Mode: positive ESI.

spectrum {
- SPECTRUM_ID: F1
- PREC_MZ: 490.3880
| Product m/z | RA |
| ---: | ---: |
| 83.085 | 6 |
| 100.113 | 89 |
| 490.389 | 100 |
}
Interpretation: Fragment formulas: 100.113 C6H14N+, 83.085 C6H11+. C30H52NO4+; most likely C30H51NO4 as [M+H]+. No structure assigned. Retention 252 s.

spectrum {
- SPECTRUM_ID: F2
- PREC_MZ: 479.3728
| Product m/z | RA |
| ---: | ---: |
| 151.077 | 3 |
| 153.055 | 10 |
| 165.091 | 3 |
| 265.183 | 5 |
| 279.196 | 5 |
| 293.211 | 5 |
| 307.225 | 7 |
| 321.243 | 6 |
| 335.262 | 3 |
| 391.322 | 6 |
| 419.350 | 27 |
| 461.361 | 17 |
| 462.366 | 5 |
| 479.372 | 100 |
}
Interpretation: Fragment formulas: 461.361 C29H49O4+, 419.350 C27H47O3+. C29H51O5+; most likely C29H50O5 as [M+H]+. No structure assigned. Retention 256 s.

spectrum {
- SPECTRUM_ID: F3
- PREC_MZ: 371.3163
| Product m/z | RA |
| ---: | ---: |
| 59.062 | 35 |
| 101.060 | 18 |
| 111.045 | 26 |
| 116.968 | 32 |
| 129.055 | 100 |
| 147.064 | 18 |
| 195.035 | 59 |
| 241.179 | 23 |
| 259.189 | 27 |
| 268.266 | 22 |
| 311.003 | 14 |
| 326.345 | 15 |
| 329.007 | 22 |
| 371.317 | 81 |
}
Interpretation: Fragments: 259.189 C14H27O4+, 129.055 C6H9O3+, 111.045 C6H7O2+. Likely Di(2-ethylhexyl) adipate, CCCCC(CC)COC(=O)CCCCC(=O)OCC(CC)CCCC (C22H42O4, [M+H]+). Retention 259 s.

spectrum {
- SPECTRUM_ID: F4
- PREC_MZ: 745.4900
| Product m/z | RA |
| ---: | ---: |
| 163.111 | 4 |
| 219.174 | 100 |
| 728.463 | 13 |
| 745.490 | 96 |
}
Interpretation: Peaks explained: 728.463 C44H62N3O6+, 219.174 C15H23O+. [M+NH4]+ of C44H61N3O6; best candidate, uncertain: CC(C)(C)c1cc(Cn2c(=O)n(Cc3cc(C(C)(C)C)c(O)c(C(C)(C)C)c3)c(=O)n(Cc3cc(C(C)(C)C)c(O)c(C(C)(C)C)c3)c2=O)ccc1O. Retention 260 s.
Chance of each structure for C44H61N3O6 [M+NH4]+: 67% CC(C)(C)c1cc(Cn2c(=O)n(Cc3cc(C(C)(C)C)c(O)c(C(C)(C)C)c3)c(=O)n(Cc3cc(C(C)(C)C)c(O)c(C(C)(C)C)c3)c2=O)ccc1O | 33% other

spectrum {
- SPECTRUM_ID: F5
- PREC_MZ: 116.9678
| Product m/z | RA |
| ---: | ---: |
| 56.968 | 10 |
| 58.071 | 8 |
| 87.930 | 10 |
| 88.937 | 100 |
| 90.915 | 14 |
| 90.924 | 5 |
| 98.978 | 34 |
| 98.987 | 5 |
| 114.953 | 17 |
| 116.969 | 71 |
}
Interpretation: Likely inorganic or metal-containing ion. Retention 261 s.

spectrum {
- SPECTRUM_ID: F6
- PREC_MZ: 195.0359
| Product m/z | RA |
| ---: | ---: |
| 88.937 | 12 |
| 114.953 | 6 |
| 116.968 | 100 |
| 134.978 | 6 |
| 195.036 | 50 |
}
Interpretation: Likely inorganic or metal-containing ion. Retention 262 s.

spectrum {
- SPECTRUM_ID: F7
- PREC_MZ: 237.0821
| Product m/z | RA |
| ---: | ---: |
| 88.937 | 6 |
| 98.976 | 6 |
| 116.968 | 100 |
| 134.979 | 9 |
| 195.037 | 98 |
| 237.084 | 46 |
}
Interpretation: Likely calcium adduct ion: CaC8H21O3S+. Retention 267 s.

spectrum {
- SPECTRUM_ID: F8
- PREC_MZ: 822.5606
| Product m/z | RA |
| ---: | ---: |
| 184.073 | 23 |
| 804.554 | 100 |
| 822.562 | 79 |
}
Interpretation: Neutral losses: H2O to 804.554. Likely the lipid PC 38:6;O (C46H80NO9P, [M+H]+). Retention 271 s.

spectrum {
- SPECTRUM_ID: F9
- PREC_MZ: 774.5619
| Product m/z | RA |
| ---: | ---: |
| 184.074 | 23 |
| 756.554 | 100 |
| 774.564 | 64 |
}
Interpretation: Neutral losses: H2O to 756.554. Fragment formulas: 756.554 C42H79NO8P+, 184.074 C5H15NO4P+. Likely the lipid PC 34:2;O (C42H80NO9P, [M+H]+). Retention 274 s.

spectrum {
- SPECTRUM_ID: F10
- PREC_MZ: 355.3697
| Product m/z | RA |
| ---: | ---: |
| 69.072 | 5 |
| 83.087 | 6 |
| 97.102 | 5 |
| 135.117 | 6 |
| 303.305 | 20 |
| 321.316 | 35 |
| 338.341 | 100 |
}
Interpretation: Best ion formula, uncertain: C22H47N2O+. Retention 277 s.

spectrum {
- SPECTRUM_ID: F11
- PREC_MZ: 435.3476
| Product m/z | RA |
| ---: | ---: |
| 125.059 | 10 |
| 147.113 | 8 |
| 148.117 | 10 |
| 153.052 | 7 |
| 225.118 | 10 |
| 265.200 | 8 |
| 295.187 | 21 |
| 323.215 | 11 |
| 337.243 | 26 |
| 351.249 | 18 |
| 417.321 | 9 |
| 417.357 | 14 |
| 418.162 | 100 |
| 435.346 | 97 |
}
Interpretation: Best ion formula, uncertain: C27H47O4+. A better scan would help confirm this. Much of the strong signal is not assigned to this ion. Retention 277 s.

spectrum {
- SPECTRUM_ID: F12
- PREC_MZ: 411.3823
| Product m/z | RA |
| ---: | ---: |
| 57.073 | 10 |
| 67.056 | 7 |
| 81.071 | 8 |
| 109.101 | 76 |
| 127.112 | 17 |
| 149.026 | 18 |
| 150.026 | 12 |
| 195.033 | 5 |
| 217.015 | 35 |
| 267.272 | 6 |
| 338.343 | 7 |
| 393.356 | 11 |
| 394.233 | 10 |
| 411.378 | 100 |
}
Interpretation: By mass alone: 109.101 C8H13+, 81.071 C6H9+. Retention 282 s.

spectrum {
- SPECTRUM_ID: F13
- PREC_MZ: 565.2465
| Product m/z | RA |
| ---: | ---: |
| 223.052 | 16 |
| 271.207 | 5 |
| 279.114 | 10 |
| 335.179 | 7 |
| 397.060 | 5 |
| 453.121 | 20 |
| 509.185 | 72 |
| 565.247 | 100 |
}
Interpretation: Neutral losses: C4H8 to 509.185. Main product ions: 509.185 C25H35O7P2+, 453.121 C21H27O7P2+. Best ion formula, uncertain: C29H43O7P2+. Retention 289 s.

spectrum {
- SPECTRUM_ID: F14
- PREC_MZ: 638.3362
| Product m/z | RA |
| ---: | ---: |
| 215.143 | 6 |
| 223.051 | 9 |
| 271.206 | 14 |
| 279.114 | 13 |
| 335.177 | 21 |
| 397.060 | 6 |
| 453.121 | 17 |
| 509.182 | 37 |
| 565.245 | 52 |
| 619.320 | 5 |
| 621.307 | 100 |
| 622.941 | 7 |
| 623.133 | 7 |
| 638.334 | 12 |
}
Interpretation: Best ion formula, uncertain: C33H54NO7P2+. This ion alone may not settle the call. Retention 293 s.

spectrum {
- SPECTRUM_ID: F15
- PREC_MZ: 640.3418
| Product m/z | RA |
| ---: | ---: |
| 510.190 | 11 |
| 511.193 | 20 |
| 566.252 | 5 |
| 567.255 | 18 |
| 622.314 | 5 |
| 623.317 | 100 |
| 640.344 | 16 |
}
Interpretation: Neutral losses: NH3 to 623.317. Retention 295 s.

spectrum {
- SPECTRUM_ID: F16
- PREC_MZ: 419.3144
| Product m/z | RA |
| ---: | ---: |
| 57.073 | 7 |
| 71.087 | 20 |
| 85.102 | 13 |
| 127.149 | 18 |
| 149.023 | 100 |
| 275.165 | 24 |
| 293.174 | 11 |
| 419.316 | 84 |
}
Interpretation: Fragments: 275.165 C17H23O3+, 149.023 C8H5O3+, 127.149 C9H19+, 85.102 C6H13+. Likely Diisononyl phthalate, CC(C)CCCCCCOC(=O)c1ccccc1C(=O)OCCCCCCC(C)C or a close isomer (C26H42O4, [M+H]+). Class: Benzene and substituted derivatives. Retention 300 s.
Chance of each structure for C26H42O4 [M+H]+: 76% Diisononyl phthalate, CC(C)CCCCCCOC(=O)c1ccccc1C(=O)OCCCCCCC(C)C | 8% Bis(3,5,5-trimethylhexyl) phthalate, CC(CCOC(=O)c1ccccc1C(=O)OCCC(C)CC(C)(C)C)CC(C)(C)C | 16% other

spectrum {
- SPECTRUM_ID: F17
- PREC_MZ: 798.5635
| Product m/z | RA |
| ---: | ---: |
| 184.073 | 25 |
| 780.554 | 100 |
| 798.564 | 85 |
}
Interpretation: Neutral losses: H2O to 780.554. Assigned ions: 780.554 C44H79NO8P+, 184.073 C5H15NO4P+. C44H81NO9P+; most likely C44H80NO9P as [M+H]+. No structure assigned. Retention 301 s.

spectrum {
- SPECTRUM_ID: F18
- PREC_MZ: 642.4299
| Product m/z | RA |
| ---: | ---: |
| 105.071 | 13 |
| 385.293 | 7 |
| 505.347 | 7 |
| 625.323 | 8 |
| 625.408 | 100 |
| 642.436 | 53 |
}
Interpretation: Neutral losses: NH3 to 625.408. Fragment formulas: 625.408 C38H57O7+, 105.071 C8H9+. Best ion formula, uncertain: C38H60NO7+. Retention 305 s.
Chance of each structure for C38H56O7 [M+NH4]+: 10% CCCCCCCCCCCCCCCC(=O)OCC(O)C1OC(c2ccc(C)cc2)OC2COC(c3ccc(C)cc3)OC21 (in silico) | 90% other

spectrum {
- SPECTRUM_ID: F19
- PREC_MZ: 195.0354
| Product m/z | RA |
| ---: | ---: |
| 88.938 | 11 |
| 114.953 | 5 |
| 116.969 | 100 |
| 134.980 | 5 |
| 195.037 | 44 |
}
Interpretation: Likely inorganic or metal-containing ion. Retention 314 s.

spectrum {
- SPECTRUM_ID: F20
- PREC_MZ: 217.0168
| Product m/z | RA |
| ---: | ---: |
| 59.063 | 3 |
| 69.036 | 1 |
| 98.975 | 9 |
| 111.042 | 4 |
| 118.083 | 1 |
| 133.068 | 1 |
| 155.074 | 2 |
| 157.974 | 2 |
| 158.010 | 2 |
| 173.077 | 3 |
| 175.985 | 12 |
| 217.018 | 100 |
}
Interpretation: Likely inorganic or metal-containing ion. Retention 315 s.

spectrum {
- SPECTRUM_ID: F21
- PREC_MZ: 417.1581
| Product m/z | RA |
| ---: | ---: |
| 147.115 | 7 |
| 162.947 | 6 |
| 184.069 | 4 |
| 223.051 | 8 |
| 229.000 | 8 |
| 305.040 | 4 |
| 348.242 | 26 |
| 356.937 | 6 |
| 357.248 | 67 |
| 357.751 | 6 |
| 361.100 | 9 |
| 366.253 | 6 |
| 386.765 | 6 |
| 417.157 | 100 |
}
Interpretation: Neutral losses: C4H8 to 361.100. Best ion formula, uncertain: C19H31O6P2+. Retention 315 s.

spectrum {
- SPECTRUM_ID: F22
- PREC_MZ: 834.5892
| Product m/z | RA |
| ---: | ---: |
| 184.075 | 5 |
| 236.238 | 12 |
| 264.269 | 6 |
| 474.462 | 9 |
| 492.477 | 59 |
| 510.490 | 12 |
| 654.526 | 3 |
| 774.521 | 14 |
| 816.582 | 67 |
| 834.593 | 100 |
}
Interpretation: Neutral losses: H2O to 816.582, C12H20O10 to 510.490. Main product ions: 816.582 C44H82NO12+, 510.490 C32H64NO3+, 492.477 C32H62NO2+. Tentatively the lipid Hex2Cer 32:1;O2 (C44H83NO13, [M+H]+). Retention 316 s.

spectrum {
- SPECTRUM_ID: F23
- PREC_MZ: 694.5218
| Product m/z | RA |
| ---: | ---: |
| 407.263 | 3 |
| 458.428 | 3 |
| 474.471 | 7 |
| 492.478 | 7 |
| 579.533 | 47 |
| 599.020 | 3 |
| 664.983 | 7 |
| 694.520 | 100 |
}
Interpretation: Likely inorganic or metal-containing ion. Retention 317 s.

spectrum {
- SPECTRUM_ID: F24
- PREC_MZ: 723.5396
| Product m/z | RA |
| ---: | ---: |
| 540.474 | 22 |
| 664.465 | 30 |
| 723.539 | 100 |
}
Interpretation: Tentatively the lipid SM 34:2;O2 (C39H77N2O6P, [M+Na]+). Retention 323 s.

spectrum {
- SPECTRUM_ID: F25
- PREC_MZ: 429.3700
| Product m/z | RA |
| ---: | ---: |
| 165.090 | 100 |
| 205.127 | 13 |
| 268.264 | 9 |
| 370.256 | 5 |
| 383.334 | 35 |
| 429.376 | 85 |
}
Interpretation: Ion formula C29H49O2+; adduct and structure open. A better scan would help confirm this. Retention 325 s.

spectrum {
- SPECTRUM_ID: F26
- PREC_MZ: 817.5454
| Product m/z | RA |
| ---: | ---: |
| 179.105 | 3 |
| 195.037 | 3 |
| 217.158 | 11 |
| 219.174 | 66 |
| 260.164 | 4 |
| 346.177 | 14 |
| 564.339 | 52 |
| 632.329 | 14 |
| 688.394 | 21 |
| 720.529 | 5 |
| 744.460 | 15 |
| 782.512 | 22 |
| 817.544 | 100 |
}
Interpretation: Neutral losses: H2O + NH3 to 782.512. Peaks explained: 782.512 C48H68N3O6+, 744.460 C44H62N3O7+, 720.529 C44H70N3O5+, 688.394 C40H54N3O7+, 346.177 C18H24N3O4+, 219.174 C15H23O+. C48H73N4O7+; most likely C48H69N3O7 as [M+NH4]+. No structure assigned. Class: Benzene and substituted derivatives. Retention 326 s.
Chance of each structure for C48H69N3O7 [M+NH4]+: 12% CC(C)(C)c1cc(Cn2c(=O)n(Cc3cc(C(C)(C)C)c(O)c(C(C)(C)C)c3)c(=O)n(C(O)c3cc(C(C)(C)C)c(O)c(C(C)(C)C)c3)c2=O)cc(C(C)(C)C)c1O (in silico) | 4% CC(C)(C)c1cc(Cn2c(=O)n(Cc3cc(C(C)(C)C)c(O)c(C(C)(C)C)c3)c(=O)n(Cc3cc(C(C)(C)C)c(O)c(C(C)(C)CO)c3)c2=O)cc(C(C)(C)C)c1O (in silico) | 84% other

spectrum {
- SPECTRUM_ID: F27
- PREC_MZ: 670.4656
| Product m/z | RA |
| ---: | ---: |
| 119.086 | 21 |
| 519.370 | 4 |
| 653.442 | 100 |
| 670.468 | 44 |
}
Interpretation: Neutral losses: NH3 to 653.442. Peaks explained: 653.442 C40H61O7+, 119.086 C9H11+. C40H64NO7+; most likely C40H60O7 as [M+NH4]+. No structure assigned. Retention 331 s.
Chance of each structure for C40H60O7 [M+NH4]+: 30% CCCCCCCCCCCCCCCCCC(=O)OCC(O)C1OC(c2ccc(C)cc2)OC2COC(c3ccc(C)cc3)OC21 | 3% CCCCCCCCCCCCCCCCCC(=O)OCC(O)C1OC(c2ccc(C)c(C)c2)OC2COC(c3ccccc3)OC21 (in silico) | 3% CCCCCCCCCCCCCCCC(=O)OCC(O)C1OC(c2ccc(CC)cc2)OC2COC(c3ccc(CC)cc3)OC21 (in silico) | 64% other

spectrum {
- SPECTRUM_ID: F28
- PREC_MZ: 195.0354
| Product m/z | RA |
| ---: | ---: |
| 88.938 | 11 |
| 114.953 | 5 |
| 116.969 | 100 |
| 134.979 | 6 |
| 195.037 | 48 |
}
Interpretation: Likely inorganic or metal-containing ion. Retention 337 s.

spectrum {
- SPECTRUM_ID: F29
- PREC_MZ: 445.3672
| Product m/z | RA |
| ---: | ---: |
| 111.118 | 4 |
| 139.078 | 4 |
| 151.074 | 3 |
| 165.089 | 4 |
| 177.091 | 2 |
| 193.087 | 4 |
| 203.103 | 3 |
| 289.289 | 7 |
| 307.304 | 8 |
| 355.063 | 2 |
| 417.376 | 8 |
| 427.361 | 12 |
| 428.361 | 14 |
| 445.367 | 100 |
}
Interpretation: Neutral losses: H2O to 427.361, CO to 417.376. Best ion formula, uncertain: C29H49O3+. This spectrum alone may not be enough to confirm it. Retention 338 s.

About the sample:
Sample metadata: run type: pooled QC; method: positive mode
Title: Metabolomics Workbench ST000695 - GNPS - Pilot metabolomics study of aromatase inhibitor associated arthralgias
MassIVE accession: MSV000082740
